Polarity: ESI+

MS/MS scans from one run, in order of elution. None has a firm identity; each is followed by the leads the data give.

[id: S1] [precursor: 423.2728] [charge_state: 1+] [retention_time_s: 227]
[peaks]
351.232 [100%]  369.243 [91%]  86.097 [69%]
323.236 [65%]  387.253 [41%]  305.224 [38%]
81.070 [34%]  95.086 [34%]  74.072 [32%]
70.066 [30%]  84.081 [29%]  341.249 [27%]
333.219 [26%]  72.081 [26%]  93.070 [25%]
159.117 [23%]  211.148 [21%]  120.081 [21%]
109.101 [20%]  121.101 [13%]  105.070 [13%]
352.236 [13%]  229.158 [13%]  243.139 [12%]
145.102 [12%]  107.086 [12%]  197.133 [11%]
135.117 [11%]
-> Losses from the precursor: 2 H2O to 387.253, 3 H2O to 369.243. Small ions: 159.117 C12H15+, 145.102 C11H13+, 135.117 C10H15+, 121.101 C9H13+, 120.081 C8H10N+, 109.101 C8H13+, 107.086 C8H11+, 105.070 C8H9+, 95.086 C7H11+, 93.070 C7H9+, 86.097 C5H12N+, 84.081 C5H10N+, 81.070 C6H9+, 74.072 C2H8N3+, 72.081 C4H10N+, 70.066 C4H8N+. Often a marker: 120.081 (phenylalanine immonium), 86.097 (leucine or isoleucine immonium), 84.081 (lysine or pipecolate immonium); isomers are possible.

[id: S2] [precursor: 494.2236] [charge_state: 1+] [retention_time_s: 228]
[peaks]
202.084 [100%](C10H13NNaO2+)  494.228 [80%](precursor)  86.097 [46%](C5H12N+)
184.073 [28%](C10H11NNaO+)  120.081 [26%](C8H10N+)  70.066 [19%](C4H8N+)
84.081 [16%](C5H10N+)  72.081 [8%](C4H10N+)  110.072 [8%](C5H8N3+)
147.065 [7%](C6H11O4+)  116.071 [6%](C5H10NO2+)  136.076 [6%](C8H10NO+)
156.076 [6%](C6H10N3O2+)  206.082 [6%](C11H12NO3+)  325.152 [5%](C17H22N2NaO3+ loss of C8H11NO3)
84.044 [5%](C4H6NO+)  369.141 [5%](C18H22N2NaO5+ loss of C7H11NO)  166.087 [5%](C9H12NO2+)
104.107 [5%](C5H14NO+)  302.926 [4%]  126.022 [4%]
133.101 [4%](C10H13+)  407.954 [4%]  146.058 [4%]
166.074 [4%]  87.100 [4%]  303.132 [3%]
187.148 [3%]
-> Ion formula probably C25H33N3NaO6+. This ion alone may not settle the call. Estimated probability 0.67.

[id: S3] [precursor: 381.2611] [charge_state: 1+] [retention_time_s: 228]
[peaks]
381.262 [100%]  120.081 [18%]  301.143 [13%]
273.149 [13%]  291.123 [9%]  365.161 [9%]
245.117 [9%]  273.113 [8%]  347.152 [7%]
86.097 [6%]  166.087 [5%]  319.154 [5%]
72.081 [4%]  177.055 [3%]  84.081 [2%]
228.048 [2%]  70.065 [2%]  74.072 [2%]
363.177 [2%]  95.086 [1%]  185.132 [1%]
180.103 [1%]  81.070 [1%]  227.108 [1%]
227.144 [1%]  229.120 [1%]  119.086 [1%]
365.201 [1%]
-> Small ions: 120.081 C8H10N+, 119.086 C9H11+, 95.086 C7H11+, 86.097 C5H12N+, 84.081 C5H10N+, 81.070 C6H9+, 74.072 C2H8N3+, 72.081 C4H10N+, 70.065 C4H8N+. Often a marker: 120.081 (phenylalanine immonium), 86.097 (leucine or isoleucine immonium); isomers are possible.

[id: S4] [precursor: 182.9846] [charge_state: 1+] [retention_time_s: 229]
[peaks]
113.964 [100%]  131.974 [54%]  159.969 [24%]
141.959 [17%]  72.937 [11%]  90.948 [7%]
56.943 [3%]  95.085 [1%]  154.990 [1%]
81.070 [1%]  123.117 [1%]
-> Likely inorganic or metal-containing ion. Estimated probability 0.80.

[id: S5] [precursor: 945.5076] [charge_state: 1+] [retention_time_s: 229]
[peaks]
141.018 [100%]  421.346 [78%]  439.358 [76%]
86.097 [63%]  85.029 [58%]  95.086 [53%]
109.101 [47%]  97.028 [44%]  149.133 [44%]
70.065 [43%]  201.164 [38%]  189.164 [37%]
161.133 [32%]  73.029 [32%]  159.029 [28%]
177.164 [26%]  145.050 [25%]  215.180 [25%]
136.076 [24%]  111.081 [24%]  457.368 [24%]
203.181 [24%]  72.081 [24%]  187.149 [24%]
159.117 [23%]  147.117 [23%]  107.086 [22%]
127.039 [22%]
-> Small ions: 161.133 C12H17+, 159.117 C12H15+, 149.133 C11H17+, 147.117 C11H15+, 127.039 C6H7O3+, 111.081 C7H11O+, 109.101 C8H13+, 107.086 C8H11+, 95.086 C7H11+, 86.097 C5H12N+, 85.029 C4H5O2+, 73.029 C3H5O2+, 72.081 C4H10N+, 70.065 C4H8N+. Often a marker: 86.097 (leucine or isoleucine immonium), 70.065 (proline immonium); isomers are possible.

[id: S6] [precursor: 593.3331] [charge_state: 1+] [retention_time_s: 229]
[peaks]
344.173 [100%](C19H24N2O4+•)  343.166 [43%](C19H23N2O4+)  593.334 [21%](precursor)
468.249 [10%](C26H34N3O5+ loss of C7H11NO)  345.176 [10%]  285.159 [6%](C17H21N2O2+)
469.257 [6%](C28H37O6+ loss of C5H8N4)  271.144 [3%]  164.071 [2%]
180.102 [2%]  325.155 [1%]  126.092 [1%]
83.086 [1%]
-> Ion C33H45N4O6+, likely [M+H]+ of C33H44N4O6; structure open. Estimated probability 0.74.
Chance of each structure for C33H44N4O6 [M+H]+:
  CCC1=C(C)C(Cc2[nH]c(C=C3N=C(CC4NC(=O)C(C)C4CC)C(C)=C3CCC(=O)O)c(CCC(=O)O)c2C)NC1=O (in silico): 0.16
  something else: 0.84

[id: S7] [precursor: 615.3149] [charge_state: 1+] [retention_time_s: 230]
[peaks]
202.084 [100%](C10H13NNaO2+)  615.316 [71%](precursor)  366.155 [45%]
190.084 [36%](C9H13NNaO2+)  148.073 [35%](C7H11NNaO+)  313.152 [33%]
325.152 [33%]  86.097 [30%](C5H12N+)  490.232 [30%]
365.148 [23%]  491.237 [22%](C26H34N3NaO5+•)  315.167 [18%]
492.247 [15%](C26H35N3NaO5+ loss of C7H9NO)  146.058 [13%](C7H9NNaO+)  367.160 [13%]
189.076 [12%]  327.167 [11%]  281.161 [10%]
322.165 [10%](C17H24NO5+)  321.158 [10%]  70.066 [9%](C4H8N+)
463.272 [8%]  279.148 [8%](C16H20N2NaO+)  255.185 [8%](C17H23N2+)
307.142 [8%]  227.156 [7%]  188.068 [6%](C9H11NNaO2+)
203.087 [6%]
-> [M+Na]+ of C33H44N4O6; best candidate, uncertain: Urobilinogen, CCC1=C(C)C(Cc2[nH]c(Cc3[nH]c(CC4NC(=O)C(C)=C4CC)c(C)c3CCC(=O)O)c(CCC(=O)O)c2C)NC1=O. Estimated probability 0.63.
Chance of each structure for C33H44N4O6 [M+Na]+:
  Urobilinogen, CCC1=C(C)C(Cc2[nH]c(Cc3[nH]c(CC4NC(=O)C(C)=C4CC)c(C)c3CCC(=O)O)c(CCC(=O)O)c2C)NC1=O: 0.63
  CCC1=C(C)C(Cc2[nH]c(Cc3[nH]c(CC4NC(=O)C(CC)=C4C)c(C)c3CCC(=O)O)c(CCC(=O)O)c2C)NC1=O: 0.04
  something else: 0.33

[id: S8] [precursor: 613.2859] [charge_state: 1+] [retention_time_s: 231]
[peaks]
462.267 [100%]  365.147 [85%](C16H29O5S2+)  337.252 [53%]
126.022 [39%](C2H8NO3S+)  86.097 [37%](C5H12N+)  480.277 [26%]
202.084 [24%]  319.241 [22%]  321.157 [16%]
209.132 [15%]  313.153 [15%]  498.288 [15%]
463.270 [15%]  227.144 [14%](C16H19O+)  70.065 [13%](C4H8N+)
208.064 [12%](C7H14NO4S+)  120.081 [12%](C8H10N+)  72.081 [11%](C4H10N+)
366.151 [11%]  490.231 [10%](C23H40NO6S2+ loss of C3H9NO4)  325.151 [9%](C14H29O4S2+)
199.149 [9%](C15H19+)  213.164 [9%](C16H21+)  159.117 [8%](C12H15+)
227.179 [7%](C17H23+)  338.255 [6%]  516.294 [6%]
107.085 [6%](C8H11+)
-> [M+NH4]+ of C26H45NO10S2; a weak lead is 3-Sulfocholyltaurine, CC(CCC(=O)NCCS(=O)(=O)O)C1CCC2C3C(O)CC4CC(OS(=O)(=O)O)CCC4(C)C3CC(O)C12C or something close to it. This scan alone may not settle the call. Estimated probability 0.51.
Chance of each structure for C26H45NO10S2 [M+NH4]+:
  3-Sulfocholyltaurine, CC(CCC(=O)NCCS(=O)(=O)O)C1CCC2C3C(O)CC4CC(OS(=O)(=O)O)CCC4(C)C3CC(O)C12C: 0.22
  CC(CCC(=O)NCCS(=O)(=O)O)C1CCC2C3C(OS(=O)(=O)O)CC4CC(O)CCC4(C)C3CC(O)C12C: 0.11
  something else: 0.67

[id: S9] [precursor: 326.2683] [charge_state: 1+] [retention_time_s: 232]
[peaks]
308.258 [100%](C19H34NO2+ loss of H2O)  82.065 [52%](C5H8N+)  81.070 [18%](C6H9+)
94.065 [17%](C6H8N+)  93.070 [17%](C7H9+)  97.101 [16%](C7H13+)
95.086 [15%](C7H11+)  290.248 [14%](C19H32NO+ loss of 2 H2O)  69.070 [13%](C5H9+)
326.269 [13%](precursor)  105.070 [13%](C8H9+)  112.076 [12%](C6H10NO+)
110.060 [12%](C6H8NO+)  83.086 [12%](C6H11+)  107.086 [11%](C8H11+)
67.055 [11%](C5H7+)  91.054 [10%](C7H7+)  181.159 [10%](C12H21O+ loss of C7H15NO2)
57.070 [10%](C4H9+)  109.101 [9%](C8H13+)  119.086 [9%](C9H11+)
131.086 [9%](C10H11+ loss of C9H25NO3)  60.045 [9%](C2H6NO+)  133.101 [9%](C10H13+ loss of C9H23NO3)
55.055 [9%](C4H7+)  80.050 [8%](C5H6N+)  145.101 [8%](C11H13+ loss of C8H23NO3)
309.261 [8%]
-> Tentatively the lipid SPB 19:3;O3 (C19H35NO3, [M+H]+). Estimated probability 0.74.

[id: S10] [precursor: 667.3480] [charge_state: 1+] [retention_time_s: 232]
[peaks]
86.097 [100%](C5H12N+)  173.129 [63%](C8H17N2O2+)  201.124 [24%](C9H17N2O3+)
72.081 [21%](C4H10N+)  70.066 [21%](C4H8N+)  120.081 [18%](C8H10N+)
104.053 [17%](C4H10NS+)  389.186 [17%](C16H29N4O5S+)  189.070 [17%]
302.151 [13%]  143.118 [12%](C7H15N2O+)  371.176 [12%]
166.086 [9%](C9H12NO2+)  110.071 [9%](C5H8N3+)  56.050 [8%](C3H6N+)
60.045 [4%](C2H6NO+)  171.112 [4%](C8H15N2O2+)  84.045 [4%]
136.076 [3%]  474.277 [3%]  84.081 [3%]
241.192 [3%]  269.186 [3%]  129.102 [3%]
185.128 [3%]  87.100 [3%]  361.192 [3%]
102.055 [3%]
-> Ion C31H51N6O8S+, likely [M+H]+ of C31H50N6O8S; structure open. Estimated probability 0.82.

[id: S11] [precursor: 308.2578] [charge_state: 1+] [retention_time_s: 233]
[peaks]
308.258 [100%](precursor)  263.082 [45%]  82.065 [23%](C5H8N+)
281.092 [22%]  93.070 [17%](C7H9+)  95.086 [17%](C7H11+)
81.070 [16%](C6H9+)  107.086 [15%](C8H11+)  97.101 [15%](C7H13+)
112.076 [14%](C6H10NO+ loss of C13H24O)  69.070 [14%](C5H9+)  105.070 [13%](C8H9+)
55.055 [13%](C4H7+)  83.086 [13%](C6H11+)  67.055 [12%](C5H7+)
290.248 [11%](C19H32NO+ loss of H2O)  91.054 [11%](C7H7+)  109.101 [10%](C8H13+ loss of C11H21NO2)
94.065 [10%](C6H8N+)  119.086 [9%](C9H11+ loss of C10H23NO2)  84.081 [9%](C5H10N+)
133.101 [9%](C10H13+ loss of C9H21NO2)  110.060 [8%](C6H8NO+ loss of C13H26O)  79.055 [8%](C6H7+)
60.045 [8%](C2H6NO+)  147.116 [7%](C11H15+ loss of C8H19NO2)  109.065 [7%](C7H9O+ loss of C12H25NO)
143.086 [7%](C11H11+ loss of C8H23NO2)
-> Ion formula probably C19H34NO2+. Estimated probability 0.58.

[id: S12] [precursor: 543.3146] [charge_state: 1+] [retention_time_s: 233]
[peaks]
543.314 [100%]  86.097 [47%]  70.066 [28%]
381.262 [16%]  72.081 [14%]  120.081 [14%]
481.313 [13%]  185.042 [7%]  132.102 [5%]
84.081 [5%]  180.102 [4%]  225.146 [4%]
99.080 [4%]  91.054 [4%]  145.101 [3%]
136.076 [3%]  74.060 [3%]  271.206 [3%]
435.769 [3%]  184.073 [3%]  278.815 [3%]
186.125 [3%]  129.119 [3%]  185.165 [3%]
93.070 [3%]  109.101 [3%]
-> Losses from the precursor: C6H10O5 to 381.262. Small ions: 145.101 C11H13+, 136.076 C8H10NO+, 132.102 C6H14NO2+, 120.081 C8H10N+, 109.101 C8H13+, 93.070 C7H9+, 91.054 C7H7+, 86.097 C5H12N+, 84.081 C5H10N+, 74.060 C3H8NO+, 72.081 C4H10N+, 70.066 C4H8N+. Often a marker: 120.081 (phenylalanine immonium), 70.066 (proline immonium); isomers are possible.

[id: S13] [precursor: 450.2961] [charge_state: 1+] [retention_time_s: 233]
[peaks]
450.297 [100%](precursor)  110.071 [59%](C5H8N3+)  156.077 [27%](C6H10N3O2+)
404.292 [22%](C23H38N3O3+ loss of CH2O2)  86.097 [11%](C5H12N+)  95.060 [8%](C5H7N2+)
81.070 [5%](C6H9+)  84.081 [5%](C5H10N+)  87.044 [5%](C4H7O2+)
95.085 [4%](C7H11+)  105.070 [3%](C8H9+)  72.081 [3%](C4H10N+)
406.307 [3%](C23H40N3O3+ loss of CO2)  69.070 [2%](C5H9+)  133.101 [2%](C10H13+)
112.087 [2%]  70.065 [2%]  120.081 [2%]
107.086 [2%]  89.060 [2%]  159.116 [2%]
405.292 [2%]  140.069 [2%]  121.102 [2%]
135.117 [2%]  199.148 [2%]  55.055 [2%]
79.055 [2%]
-> Ion formula probably C24H40N3O5+. Estimated probability 0.58.

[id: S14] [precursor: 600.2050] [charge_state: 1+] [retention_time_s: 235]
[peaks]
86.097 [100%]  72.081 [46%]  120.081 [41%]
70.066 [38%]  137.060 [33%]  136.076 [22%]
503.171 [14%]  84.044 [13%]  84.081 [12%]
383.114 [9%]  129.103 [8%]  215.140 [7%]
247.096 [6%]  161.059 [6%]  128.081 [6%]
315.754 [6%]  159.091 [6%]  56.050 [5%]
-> Small ions: 159.091 C10H11N2+, 129.103 C6H13N2O+, 120.081 C8H10N+, 86.097 C5H12N+, 84.081 C5H10N+, 84.044 C4H6NO+, 72.081 C4H10N+, 70.066 C4H8N+, 56.050 C3H6N+. Often a marker: 120.081 (phenylalanine immonium), 86.097 (leucine or isoleucine immonium), 70.066 (proline immonium); isomers are possible.

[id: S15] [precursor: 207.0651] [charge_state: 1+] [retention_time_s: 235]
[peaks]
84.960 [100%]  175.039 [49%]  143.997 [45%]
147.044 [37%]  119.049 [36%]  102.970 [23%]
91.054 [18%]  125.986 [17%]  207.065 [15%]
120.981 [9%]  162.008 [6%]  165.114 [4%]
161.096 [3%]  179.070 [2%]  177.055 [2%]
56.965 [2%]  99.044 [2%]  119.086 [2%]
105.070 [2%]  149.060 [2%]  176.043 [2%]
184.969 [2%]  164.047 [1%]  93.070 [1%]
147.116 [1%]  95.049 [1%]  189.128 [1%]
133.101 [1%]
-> Ion formula C11H11O4+; adduct and structure open. Some main peaks are unassigned, so the spectrum may be mixed.
